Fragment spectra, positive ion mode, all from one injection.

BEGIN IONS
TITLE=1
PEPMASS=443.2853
86.098 15
116.070 15 C5H10NO2+
137.060 12 C8H9O2+
142.122 18 C8H16NO+
177.054 28 C10H9O3+
185.167 11
187.144 100 C9H19N2O2+
188.145 13
206.119 11
215.141 25 C13H17N3+•
END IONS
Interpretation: Best ion formula, uncertain: C21H39N4O6+. Estimated probability 0.56. Eluted at 212 s.

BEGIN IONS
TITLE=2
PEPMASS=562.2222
145.028 11 C9H5O2+
146.169 7
162.052 8
177.054 100 C10H9O3+
178.059 13
265.153 29 C14H21N2O3+
266.156 7
379.071 6
409.084 9
427.098 6
END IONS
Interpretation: Likely formula C27H35N3O8S ([M+H]+, ion C27H36N3O8S+). Likely class: Cinnamic acids and derivatives. Estimated probability 0.80. Eluted at 214 s.
Structure candidates for C27H35N3O8S [M+H]+, most likely first: COc1cc(C=CC(=O)NCCCCNC(=O)CC(SCC(N)C(=O)O)c2ccc(O)c(OC)c2)ccc1O (in silico) 0.17 | other 0.83

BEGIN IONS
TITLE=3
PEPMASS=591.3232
116.071 42 C5H10NO2+
229.154 49 C11H21N2O3+
251.137 61 C13H19N2O3+
279.134 57 C14H19N2O4+
281.149 81 C14H21N2O4+
299.161 100 C14H23N2O5+
309.144 69 C15H21N2O5+
317.169 70 C14H25N2O6+
327.155 89 C15H23N2O6+
345.165 77 C15H25N2O7+
END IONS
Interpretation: Likely formula C26H46N4O11 ([M+H]+, ion C26H47N4O11+). Estimated probability 0.74. Eluted at 215 s.

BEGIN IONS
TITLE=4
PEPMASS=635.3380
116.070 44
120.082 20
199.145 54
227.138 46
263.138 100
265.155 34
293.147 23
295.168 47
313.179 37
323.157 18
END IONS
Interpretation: By mass alone: 120.082 C8H10N+, 116.070 C5H10NO2+. Possible markers: 120.082 (phenylalanine immonium). Formula: undetermined. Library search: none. Eluted at 215 s.

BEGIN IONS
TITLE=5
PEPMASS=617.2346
86.097 12 C5H12N+
116.072 9
120.086 8
145.027 21 C9H5O2+
156.077 9
177.054 100 C10H9O3+
178.060 14
263.135 13
265.156 7
307.128 9 C15H19N2O5+
END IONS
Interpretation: Composition C30H37N2O12+; not identified further. A better scan would help confirm this. Estimated probability 0.90. Eluted at 215 s.

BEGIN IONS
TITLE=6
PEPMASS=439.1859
107.046 10
147.043 100 C9H7O2+
177.053 14
184.072 15 C9H12O4+•
201.059 16
206.118 94 C12H16NO2+
256.063 14
277.187 12
294.217 18
323.094 26 C22H13NO2+•
END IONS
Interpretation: Best ion formula, uncertain: C24H27N2O6+. A better scan would help confirm this. Estimated probability 0.71. Eluted at 217 s.

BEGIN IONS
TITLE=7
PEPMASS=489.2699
86.096 8 C5H12N+
98.095 11
116.070 25 C5H10NO2+
120.080 46 C8H10N+
171.147 20
177.056 17
199.144 100 C10H19N2O2+
227.136 24 C6H19N4O5+
231.133 19 C10H19N2O4+
263.136 10 C9H19N4O5+
END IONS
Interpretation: Composition C25H37N4O6+; not identified further. A better scan would help confirm this. Estimated probability 0.93. Eluted at 218 s.

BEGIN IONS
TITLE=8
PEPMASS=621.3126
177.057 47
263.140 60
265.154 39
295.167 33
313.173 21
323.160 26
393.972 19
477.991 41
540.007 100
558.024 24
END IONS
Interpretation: Best ion formula, uncertain: C30H45N4O10+. This ion alone may not settle the call. Some main peaks are unassigned, so the spectrum may be mixed. Eluted at 218 s.

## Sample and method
Organism: Mus musculus
Acquired on: maXis
Preparation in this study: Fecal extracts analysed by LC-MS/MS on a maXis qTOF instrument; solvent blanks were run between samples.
Run details: time: 48 hours; material: feces; method: maXis qTOF, LC-MS/MS; treatment: antibiotics (ampicillin, vancomycin, neomycin, metronidazole) and bile acid gavage
Title: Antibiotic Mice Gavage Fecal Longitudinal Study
